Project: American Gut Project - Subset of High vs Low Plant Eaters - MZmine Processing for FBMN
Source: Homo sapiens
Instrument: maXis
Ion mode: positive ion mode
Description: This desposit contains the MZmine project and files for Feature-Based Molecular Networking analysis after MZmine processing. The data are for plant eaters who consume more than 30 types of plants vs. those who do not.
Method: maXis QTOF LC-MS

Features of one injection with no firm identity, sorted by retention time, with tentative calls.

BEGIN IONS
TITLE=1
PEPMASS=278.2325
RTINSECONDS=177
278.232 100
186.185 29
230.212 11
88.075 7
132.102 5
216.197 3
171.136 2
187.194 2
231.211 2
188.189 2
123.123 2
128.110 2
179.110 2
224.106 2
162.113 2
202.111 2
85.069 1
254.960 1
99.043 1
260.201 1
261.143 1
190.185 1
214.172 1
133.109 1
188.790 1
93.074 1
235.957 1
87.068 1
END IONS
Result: Likely formula C14H31NO4 ([M+H]+, ion C14H32NO4+). A better scan would help confirm this. Confidence 0.86.
Candidates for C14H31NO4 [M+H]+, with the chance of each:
17% CCCCCCCC[N+]([O-])(CCO)CCOCCO (in silico)
3% 3-[2,3-dihydroxypropyl(octyl)amino]propane-1,2-diol, CCCCCCCCN(CC(O)CO)CC(O)CO
80% none of these
Peak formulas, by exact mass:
m/z 132.102 C6H14NO2+
m/z 162.113 C7H16NO3+
m/z 186.185 C11H24NO+ loss of C3H8O3
m/z 230.212 C13H28NO2+ loss of CH4O2
m/z 278.232 C14H32NO4+ (precursor)

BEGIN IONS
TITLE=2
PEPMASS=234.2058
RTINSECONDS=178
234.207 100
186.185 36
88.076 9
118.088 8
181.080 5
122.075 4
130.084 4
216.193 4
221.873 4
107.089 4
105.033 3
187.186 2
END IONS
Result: Tentative composition C12H28NO3+. A better scan would help confirm this. Confidence 0.88.
Candidates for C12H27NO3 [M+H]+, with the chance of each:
18% N,N-bis(2-hydroxyethyl)octan-1-amine oxide, CCCCCCCC[N+]([O-])(CCO)CCO
82% none of these
Peak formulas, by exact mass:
m/z 88.076 C4H10NO+
m/z 186.185 C11H24NO+ loss of CH4O2
m/z 234.207 C12H28NO3+ (precursor)

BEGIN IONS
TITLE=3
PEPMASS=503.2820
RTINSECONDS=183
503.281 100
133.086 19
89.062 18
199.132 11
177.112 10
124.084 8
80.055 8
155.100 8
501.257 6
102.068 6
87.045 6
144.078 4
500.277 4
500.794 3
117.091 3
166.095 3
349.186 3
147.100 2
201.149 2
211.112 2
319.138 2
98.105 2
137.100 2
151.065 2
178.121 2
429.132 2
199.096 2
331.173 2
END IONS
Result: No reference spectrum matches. No formula scored well. By mass alone: 133.086 C6H13O3+, 117.091 C6H13O2+. Often a marker: 133.086 (polyethylene glycol unit); isomers are possible.

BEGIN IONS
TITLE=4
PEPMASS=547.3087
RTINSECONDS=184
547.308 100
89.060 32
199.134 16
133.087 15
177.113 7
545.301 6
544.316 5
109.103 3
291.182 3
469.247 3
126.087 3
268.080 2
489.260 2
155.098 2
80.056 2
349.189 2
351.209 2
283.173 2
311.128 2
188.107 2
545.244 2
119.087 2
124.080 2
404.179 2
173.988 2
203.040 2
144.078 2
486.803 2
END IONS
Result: Tentative composition C31H47O6S+. Confidence 0.57.
Peak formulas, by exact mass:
m/z 199.134 C11H19O3+
m/z 283.173 C16H27O2S+
m/z 311.128 C19H19O4+

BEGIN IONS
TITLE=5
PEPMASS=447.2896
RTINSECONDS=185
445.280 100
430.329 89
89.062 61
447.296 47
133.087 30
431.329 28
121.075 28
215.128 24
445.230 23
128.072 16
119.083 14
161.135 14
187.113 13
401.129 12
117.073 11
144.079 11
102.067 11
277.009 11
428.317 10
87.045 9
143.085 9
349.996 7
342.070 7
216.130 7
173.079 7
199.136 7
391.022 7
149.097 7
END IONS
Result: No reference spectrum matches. No formula scored well. By mass alone: 149.097 C10H13O+, 143.085 C11H11+.

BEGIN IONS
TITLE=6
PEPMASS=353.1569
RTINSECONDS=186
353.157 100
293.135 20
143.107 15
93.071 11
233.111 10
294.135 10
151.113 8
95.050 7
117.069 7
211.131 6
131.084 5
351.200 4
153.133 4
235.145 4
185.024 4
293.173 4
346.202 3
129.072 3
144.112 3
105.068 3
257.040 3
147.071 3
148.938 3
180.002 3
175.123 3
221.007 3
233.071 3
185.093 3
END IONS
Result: Tentative composition C16H26NaO7+.

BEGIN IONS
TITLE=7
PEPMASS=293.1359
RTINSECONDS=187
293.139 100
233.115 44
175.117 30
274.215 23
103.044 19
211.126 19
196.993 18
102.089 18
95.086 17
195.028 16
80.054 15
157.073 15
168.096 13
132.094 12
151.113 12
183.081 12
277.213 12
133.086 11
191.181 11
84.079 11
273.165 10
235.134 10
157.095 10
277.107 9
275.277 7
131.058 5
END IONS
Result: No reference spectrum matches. No formula scored well. Mass differences fit C2H4O2 to 233.115. By mass alone: 133.086 C6H13O3+, 95.086 C7H11+. Often a marker: 133.086 (polyethylene glycol unit); isomers are possible.

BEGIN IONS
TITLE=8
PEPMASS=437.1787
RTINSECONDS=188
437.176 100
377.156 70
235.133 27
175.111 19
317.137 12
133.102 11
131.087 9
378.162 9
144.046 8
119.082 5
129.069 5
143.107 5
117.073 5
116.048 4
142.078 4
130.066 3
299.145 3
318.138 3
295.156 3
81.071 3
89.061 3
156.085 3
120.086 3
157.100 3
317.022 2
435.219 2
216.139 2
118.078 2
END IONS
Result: Tentative composition C20H30NaO9+. A better scan would help confirm this. Confidence 0.83.
Peak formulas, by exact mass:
m/z 143.107 C8H15O2+
m/z 175.111 C12H15O+
m/z 235.133 C14H19O3+
m/z 377.156 C18H26NaO7+ loss of C2H4O2
m/z 437.176 C20H30NaO9+ (precursor)

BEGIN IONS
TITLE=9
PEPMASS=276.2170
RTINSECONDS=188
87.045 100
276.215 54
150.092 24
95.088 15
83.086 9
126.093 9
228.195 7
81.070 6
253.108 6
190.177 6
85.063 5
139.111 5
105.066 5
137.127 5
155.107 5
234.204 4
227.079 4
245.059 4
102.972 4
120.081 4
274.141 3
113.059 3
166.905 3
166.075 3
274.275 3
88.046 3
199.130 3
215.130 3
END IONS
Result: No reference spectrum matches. Formula candidates: C14H30NO4+ (score 0.25, explains 35%). By mass alone: 87.045 C4H7O2+, 83.086 C6H11+.

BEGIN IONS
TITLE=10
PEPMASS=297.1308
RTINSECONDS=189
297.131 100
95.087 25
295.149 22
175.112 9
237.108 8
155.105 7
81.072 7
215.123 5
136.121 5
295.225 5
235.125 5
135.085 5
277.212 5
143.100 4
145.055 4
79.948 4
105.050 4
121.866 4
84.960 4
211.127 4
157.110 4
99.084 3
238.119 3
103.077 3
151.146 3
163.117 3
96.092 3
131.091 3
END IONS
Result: Tentative composition C13H22NaO6+.

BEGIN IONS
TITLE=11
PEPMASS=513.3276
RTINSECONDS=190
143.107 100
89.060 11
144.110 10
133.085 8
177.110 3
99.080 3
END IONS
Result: Tentative composition C24H49O11+. This ion alone may not settle the call. Confidence 0.89.
Peak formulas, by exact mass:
m/z 89.060 C4H9O2+
m/z 143.107 C8H15O2+

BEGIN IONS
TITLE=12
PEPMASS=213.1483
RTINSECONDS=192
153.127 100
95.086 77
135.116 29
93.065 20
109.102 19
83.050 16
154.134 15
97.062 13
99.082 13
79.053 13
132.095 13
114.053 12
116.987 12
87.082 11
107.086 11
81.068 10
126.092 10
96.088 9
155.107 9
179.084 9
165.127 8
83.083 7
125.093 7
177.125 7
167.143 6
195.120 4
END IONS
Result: The ion is C12H21O3+. A better scan would help confirm this. Confidence 0.94.
Candidates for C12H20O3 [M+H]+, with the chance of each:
13% CC(=O)OC1CC2(C)CCC1C(C)(C)O2
5% 2-Acetoxy-1,8-cineole, (+)-endo-, CC(=O)OC1CC2CCC1(C)OC2(C)C
3% COC1(C)CC2OCC3CCCCC32O1
79% none of these
Peak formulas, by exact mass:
m/z 95.086 C7H11+
m/z 107.086 C8H11+
m/z 109.102 C8H13+
m/z 153.127 C10H17O+ loss of C2H4O2
m/z 155.107 C9H15O2+ loss of C3H6O
m/z 165.127 C11H17O+ loss of CH4O2
m/z 167.143 C11H19O+ loss of CH2O2

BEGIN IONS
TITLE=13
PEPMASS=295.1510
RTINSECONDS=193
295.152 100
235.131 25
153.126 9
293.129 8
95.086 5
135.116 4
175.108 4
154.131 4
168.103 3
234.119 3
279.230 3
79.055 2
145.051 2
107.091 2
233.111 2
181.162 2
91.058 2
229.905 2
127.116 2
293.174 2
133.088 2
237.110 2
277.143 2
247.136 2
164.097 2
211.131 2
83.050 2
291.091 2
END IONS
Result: Tentative composition C14H24NaO5+.

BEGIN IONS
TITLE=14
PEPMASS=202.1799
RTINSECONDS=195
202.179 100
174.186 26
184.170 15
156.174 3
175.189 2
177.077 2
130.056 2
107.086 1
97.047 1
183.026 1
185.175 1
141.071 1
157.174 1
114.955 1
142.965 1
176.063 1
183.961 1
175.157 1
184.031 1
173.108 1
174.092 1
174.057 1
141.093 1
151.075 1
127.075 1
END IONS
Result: Likely formula C11H23NO2 ([M+H]+, ion C11H24NO2+). A better scan would help confirm this. Confidence 0.88.
Peak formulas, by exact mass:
m/z 107.086 C8H11+ loss of C3H13NO2
m/z 174.186 C10H24NO+ loss of CO
m/z 184.170 C11H22NO+ loss of H2O
m/z 202.179 C11H24NO2+ (precursor)

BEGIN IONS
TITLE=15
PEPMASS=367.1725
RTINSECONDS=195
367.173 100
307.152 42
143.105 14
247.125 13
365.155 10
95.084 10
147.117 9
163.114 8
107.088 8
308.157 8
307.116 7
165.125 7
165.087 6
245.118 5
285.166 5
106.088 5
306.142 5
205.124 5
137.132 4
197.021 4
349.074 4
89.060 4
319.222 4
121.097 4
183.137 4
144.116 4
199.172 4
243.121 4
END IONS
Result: Tentative composition C17H28NaO7+.
